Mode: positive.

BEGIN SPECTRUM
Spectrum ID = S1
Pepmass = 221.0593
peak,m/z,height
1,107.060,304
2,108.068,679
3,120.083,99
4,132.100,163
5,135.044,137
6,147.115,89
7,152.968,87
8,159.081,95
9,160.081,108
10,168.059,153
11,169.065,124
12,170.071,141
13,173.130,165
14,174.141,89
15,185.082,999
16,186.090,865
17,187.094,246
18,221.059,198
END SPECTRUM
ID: Precursor loses HCl to 185.082. Ion C10H10ClN4+, likely [M+H]+ of C10H9ClN4; structure open. A better scan would help confirm this. RT 33 s.
Chance of each structure for C10H9ClN4 [M+H]+: 4-N-(6-chloropyridazin-3-yl)benzene-1,4-diamine, Nc1ccc(Nc2ccc(Cl)nn2)cc1, p=0.26; 4-N-(5-chloropyrimidin-2-yl)benzene-1,4-diamine, Nc1ccc(Nc2ncc(Cl)cn2)cc1, p=0.04; Nc1ccc(Nc2nccc(Cl)n2)cc1 (in silico), p=0.03; other, p=0.67

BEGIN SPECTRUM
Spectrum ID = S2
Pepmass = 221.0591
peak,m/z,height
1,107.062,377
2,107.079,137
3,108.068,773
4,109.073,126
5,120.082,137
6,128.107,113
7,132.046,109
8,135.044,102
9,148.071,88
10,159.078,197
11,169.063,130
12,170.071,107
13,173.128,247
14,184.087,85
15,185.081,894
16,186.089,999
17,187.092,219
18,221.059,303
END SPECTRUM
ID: Precursor loses HCl to 185.081. Best ion formula, uncertain: C10H10ClN4+. RT 35 s.

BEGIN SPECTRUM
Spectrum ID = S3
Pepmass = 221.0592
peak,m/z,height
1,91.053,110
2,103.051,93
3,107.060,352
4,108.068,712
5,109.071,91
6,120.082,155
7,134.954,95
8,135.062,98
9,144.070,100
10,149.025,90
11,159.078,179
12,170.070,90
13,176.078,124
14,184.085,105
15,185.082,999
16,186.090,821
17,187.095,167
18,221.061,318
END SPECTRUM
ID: Precursor loses HCl to 185.082. Ion C10H10ClN4+, likely [M+H]+ of C10H9ClN4; structure open. RT 40 s.
Chance of each structure for C10H9ClN4 [M+H]+: 4-N-(6-chloropyridazin-3-yl)benzene-1,4-diamine, Nc1ccc(Nc2ccc(Cl)nn2)cc1, p=0.22; other, p=0.78

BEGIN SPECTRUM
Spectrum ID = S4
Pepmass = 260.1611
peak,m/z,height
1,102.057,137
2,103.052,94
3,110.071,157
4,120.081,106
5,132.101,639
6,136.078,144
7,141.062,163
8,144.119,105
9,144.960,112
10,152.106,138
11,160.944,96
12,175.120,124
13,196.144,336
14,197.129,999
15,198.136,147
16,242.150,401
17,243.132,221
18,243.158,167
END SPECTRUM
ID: Precursor loses H2O to 242.150, CH2O2 + H2O to 196.144. Best ion formula, uncertain: C11H22N3O4+. RT 41 s.
Chance of each structure for C11H18N2O4 [M+NH4]+: Pyroglutamylleucine, CC(C)CC(NC(=O)C1CCC(=O)N1)C(=O)O, p=0.10; PyroglutamylIsoleucine, CCC(C)C(NC(=O)C1CCC(=O)N1)C(=O)O, p=0.03; other, p=0.87

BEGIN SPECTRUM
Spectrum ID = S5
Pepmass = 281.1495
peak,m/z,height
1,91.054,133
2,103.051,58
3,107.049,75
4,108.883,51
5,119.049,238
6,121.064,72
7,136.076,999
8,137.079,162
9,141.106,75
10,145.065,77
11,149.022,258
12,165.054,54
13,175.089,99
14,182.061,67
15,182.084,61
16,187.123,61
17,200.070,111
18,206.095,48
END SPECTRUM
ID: Main product ions: 149.022 C8H5O3+, 136.076 C8H10NO+, 119.049 C8H7O+. Ion C14H21N2O4+, likely [M+H]+ of C14H20N2O4; structure open. Class: Carboxylic acids and derivatives. RT 44 s.
Chance of each structure for C14H20N2O4 [M+H]+: CCCC(NC(=O)C(N)Cc1ccc(O)cc1)C(=O)O (in silico), p=0.05; CCCC(N)C(=O)NC(Cc1ccc(O)cc1)C(=O)O, p=0.05; CC(C)(CN)C(=O)NC(Cc1ccc(O)cc1)C(=O)O, p=0.04; Tyrosyl-Valine, CC(C)C(NC(=O)C(N)Cc1ccc(O)cc1)C(=O)O, p=0.03; other, p=0.83

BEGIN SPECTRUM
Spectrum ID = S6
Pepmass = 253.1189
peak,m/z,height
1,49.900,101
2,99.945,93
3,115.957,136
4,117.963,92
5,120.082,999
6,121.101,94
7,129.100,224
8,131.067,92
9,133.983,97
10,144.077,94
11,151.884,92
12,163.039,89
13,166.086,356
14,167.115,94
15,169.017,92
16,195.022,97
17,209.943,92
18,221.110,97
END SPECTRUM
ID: Best ion formula, uncertain: C12H17N2O4+. A better scan would help confirm this. RT 53 s.

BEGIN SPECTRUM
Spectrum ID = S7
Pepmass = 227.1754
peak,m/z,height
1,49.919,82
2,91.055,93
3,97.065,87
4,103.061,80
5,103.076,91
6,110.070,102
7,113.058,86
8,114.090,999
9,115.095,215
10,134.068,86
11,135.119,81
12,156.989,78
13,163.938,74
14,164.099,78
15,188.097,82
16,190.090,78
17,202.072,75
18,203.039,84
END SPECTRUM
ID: Main product ions: 114.090 C6H12NO+, 91.055 C7H7+. Best ion formula, uncertain: C12H23N2O2+. RT 59 s.

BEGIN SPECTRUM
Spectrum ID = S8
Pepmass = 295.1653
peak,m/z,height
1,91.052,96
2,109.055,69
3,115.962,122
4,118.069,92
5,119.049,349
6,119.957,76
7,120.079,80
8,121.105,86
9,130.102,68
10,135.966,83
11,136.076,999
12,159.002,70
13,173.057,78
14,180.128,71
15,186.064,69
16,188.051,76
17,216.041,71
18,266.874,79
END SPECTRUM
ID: Ion C15H23N2O4+, likely [M+H]+ of C15H22N2O4; structure open. Class: Carboxylic acids and derivatives. RT 100 s.

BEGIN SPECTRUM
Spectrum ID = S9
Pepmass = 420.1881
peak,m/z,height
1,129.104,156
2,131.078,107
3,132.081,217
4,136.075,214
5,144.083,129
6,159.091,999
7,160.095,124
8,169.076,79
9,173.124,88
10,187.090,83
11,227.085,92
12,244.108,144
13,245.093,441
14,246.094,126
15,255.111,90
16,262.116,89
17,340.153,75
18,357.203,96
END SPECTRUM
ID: Assigned ions: 244.108 C13H14N3O2+, 159.091 C10H11N2+, 136.075 C8H10NO+, 132.081 C9H10N+. Best ion formula, uncertain: C19H26N5O6+. RT 130 s.

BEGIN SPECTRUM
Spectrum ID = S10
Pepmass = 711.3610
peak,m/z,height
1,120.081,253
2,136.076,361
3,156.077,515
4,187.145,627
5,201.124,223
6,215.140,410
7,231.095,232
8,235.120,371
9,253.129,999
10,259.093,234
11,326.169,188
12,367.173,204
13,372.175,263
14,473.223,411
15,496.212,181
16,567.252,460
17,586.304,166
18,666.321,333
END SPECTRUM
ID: Low-mass fragments fit 136.076 C8H10NO+, 120.081 C8H10N+. No formula scored well. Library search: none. RT 225 s.

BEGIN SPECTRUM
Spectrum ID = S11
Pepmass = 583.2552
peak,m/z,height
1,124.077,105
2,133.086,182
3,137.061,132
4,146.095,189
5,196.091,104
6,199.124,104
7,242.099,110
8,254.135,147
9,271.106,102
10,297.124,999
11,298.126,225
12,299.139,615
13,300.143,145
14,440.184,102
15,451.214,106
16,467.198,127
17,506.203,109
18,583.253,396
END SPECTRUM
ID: Precursor loses C5H8O4 to 451.214. Peaks explained: 299.139 C17H19N2O3+, 297.124 C17H17N2O3+, 254.135 C8H20N3O6+, 146.095 C10H12N+. Ion C33H35N4O6+, likely [M+H]+ of C33H34N4O6; structure open. RT 236 s.

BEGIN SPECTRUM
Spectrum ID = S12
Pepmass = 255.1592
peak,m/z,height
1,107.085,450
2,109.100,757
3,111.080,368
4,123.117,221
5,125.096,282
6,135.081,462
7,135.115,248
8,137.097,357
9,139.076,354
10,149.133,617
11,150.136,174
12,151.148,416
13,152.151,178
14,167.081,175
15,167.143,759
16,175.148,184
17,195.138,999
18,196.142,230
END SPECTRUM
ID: Precursor loses C2H4O2 to 195.138, C5H8O4 to 123.117, C6H10O4 to 109.100. Ion C14H23O4+, likely [M+H]+ of C14H22O4; structure open. RT 239 s.

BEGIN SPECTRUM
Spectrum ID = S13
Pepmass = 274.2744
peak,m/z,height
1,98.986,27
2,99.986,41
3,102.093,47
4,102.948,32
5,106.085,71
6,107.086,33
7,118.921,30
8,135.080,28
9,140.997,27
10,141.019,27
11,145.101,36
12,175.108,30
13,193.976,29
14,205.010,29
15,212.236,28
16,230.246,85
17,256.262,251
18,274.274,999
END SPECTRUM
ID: Best ion formula, uncertain: C16H36NO2+. RT 247 s.

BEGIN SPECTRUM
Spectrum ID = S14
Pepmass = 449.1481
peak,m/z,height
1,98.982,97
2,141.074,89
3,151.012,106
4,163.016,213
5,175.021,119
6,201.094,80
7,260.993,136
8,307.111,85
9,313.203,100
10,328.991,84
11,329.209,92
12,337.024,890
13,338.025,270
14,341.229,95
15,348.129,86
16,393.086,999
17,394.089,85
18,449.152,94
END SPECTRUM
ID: Precursor loses C4H8 to 393.086. Candidate ion formulas, none certain: C20H25N4O6S+, score 0.11. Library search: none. RT 247 s.

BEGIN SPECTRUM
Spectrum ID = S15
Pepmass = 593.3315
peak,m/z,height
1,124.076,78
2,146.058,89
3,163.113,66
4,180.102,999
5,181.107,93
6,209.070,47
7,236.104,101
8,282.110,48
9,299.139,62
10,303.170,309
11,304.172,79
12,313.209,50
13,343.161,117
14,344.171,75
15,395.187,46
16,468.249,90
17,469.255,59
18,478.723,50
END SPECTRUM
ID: Fragment formulas: 303.170 C17H23N2O3+, 180.102 C10H14NO2+. Ion C33H45N4O6+, likely [M+H]+ of C33H44N4O6; structure open. RT 266 s.
Chance of each structure for C33H44N4O6 [M+H]+: Urobilinogen, CCC1=C(C)C(Cc2[nH]c(Cc3[nH]c(CC4NC(=O)C(C)=C4CC)c(C)c3CCC(=O)O)c(CCC(=O)O)c2C)NC1=O, p=0.46; CCC1=C(C)C(Cc2[nH]c(Cc3[nH]c(CC4NC(=O)C(CC)=C4C)c(C)c3CCC(=O)O)c(CCC(=O)O)c2C)NC1=O, p=0.04; CCC1=C(C)C(Cc2[nH]c(Cc3[nH]c(C=C4NC(=O)C(C)C4CC)c(C)c3CCC(=O)O)c(CCC(=O)O)c2C)NC1=O, p=0.04; C=CC1=C(O)NC(Cc2[nH]c(Cc3[nH]c(C=C4NC(=O)C(C)C4CC)c(C)c3CCC(=O)O)c(CCC(=O)O)c2C)C1C, p=0.03; other, p=0.43

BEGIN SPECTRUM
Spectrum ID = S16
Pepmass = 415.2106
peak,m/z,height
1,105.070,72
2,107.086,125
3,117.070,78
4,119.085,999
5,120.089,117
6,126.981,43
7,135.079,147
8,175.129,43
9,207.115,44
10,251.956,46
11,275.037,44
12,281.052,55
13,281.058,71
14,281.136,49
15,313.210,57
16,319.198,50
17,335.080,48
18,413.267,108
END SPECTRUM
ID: The ion is C24H31O6+. A better scan would help confirm this. RT 271 s.

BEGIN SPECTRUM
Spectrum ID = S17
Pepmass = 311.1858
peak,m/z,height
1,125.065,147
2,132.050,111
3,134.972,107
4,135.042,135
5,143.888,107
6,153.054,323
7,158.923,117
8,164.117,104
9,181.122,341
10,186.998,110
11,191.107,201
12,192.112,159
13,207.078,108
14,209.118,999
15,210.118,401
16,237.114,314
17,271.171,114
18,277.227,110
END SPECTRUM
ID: The ion is C17H27O5+. A better scan would help confirm this. RT 272 s.

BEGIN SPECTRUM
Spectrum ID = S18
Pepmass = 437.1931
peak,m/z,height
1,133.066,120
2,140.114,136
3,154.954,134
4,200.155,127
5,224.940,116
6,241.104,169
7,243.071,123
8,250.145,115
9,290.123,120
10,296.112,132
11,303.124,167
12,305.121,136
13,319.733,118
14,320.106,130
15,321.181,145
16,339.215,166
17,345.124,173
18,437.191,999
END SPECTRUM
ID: Best ion formula, uncertain: C24H30NaO6+. Another ion of the same compound would help confirm this. Much of the strong signal is not assigned to this ion. RT 272 s.

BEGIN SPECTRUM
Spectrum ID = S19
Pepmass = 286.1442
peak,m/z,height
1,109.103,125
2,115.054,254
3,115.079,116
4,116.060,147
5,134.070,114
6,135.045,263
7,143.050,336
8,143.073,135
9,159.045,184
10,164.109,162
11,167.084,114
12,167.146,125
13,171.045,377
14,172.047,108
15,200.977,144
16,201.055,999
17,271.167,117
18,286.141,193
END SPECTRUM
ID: Tentatively Piperine, O=C(C=CC=Cc1ccc2c(c1)OCO2)N1CCCCC1 (C17H19NO3, [M+H]+). RT 281 s.

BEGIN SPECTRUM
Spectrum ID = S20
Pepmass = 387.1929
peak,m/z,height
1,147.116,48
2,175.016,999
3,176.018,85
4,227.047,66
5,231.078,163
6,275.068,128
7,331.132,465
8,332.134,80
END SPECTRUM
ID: Precursor loses C4H8 to 331.132. Best ion formula, uncertain: C19H32O6P+. RT 293 s.
Chance of each structure for C19H31O6P [M+H]+: CC(C)(C)c1ccc(OP2(=O)OCC(CO)(CO)CO2)c(C(C)(C)C)c1 (in silico), p=0.18; other, p=0.82

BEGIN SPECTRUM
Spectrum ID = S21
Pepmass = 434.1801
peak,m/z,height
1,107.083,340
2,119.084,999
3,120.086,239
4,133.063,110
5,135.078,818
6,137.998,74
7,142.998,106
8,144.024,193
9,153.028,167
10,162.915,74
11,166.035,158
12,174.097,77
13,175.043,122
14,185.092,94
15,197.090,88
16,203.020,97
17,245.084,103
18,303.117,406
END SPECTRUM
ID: Low-mass fragments fit 142.998 C5H3O5+. No formula scored well. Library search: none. RT 314 s.

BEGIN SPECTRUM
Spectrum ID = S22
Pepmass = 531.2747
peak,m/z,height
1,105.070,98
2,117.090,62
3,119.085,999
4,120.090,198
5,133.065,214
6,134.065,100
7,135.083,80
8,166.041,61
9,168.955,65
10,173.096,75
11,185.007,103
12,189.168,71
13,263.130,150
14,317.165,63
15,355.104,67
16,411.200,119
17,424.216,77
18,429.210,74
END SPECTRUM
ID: Low-mass fragments fit 119.085 C9H11+, 105.070 C8H9+. No formula scored well. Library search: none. RT 337 s.

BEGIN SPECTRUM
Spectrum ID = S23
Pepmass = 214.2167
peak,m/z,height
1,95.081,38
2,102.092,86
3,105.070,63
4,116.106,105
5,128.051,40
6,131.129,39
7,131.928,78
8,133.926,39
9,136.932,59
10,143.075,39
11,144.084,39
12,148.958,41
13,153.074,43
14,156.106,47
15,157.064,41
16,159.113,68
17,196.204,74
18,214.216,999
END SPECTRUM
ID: Best ion formula, uncertain: C13H28NO+. RT 371 s.

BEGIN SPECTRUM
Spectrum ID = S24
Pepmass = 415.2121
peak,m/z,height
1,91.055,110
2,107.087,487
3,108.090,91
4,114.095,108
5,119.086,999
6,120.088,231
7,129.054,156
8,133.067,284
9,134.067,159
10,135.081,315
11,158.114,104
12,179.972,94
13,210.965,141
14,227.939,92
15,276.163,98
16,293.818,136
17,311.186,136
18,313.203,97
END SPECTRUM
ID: Best ion formula, uncertain: C24H31O6+. RT 372 s.

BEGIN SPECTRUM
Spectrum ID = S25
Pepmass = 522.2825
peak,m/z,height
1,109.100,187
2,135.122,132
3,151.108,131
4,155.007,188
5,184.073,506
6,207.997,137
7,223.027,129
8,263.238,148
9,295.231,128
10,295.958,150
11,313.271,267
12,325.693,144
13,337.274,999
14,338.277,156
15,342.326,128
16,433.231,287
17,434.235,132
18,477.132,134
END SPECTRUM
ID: Best ion formula, uncertain: C24H45NO9P+. RT 377 s.

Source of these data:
Organism or sample type: Homo sapiens
Instrument: maXis
Preparation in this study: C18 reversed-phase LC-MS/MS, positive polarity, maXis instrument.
Sample: method: C18 LC-MS/MS, positive mode, maXis; clinical group: inflammatory bowel disease; material: stool
Study: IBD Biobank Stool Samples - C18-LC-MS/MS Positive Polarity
Tags: Human, IBD, Stool
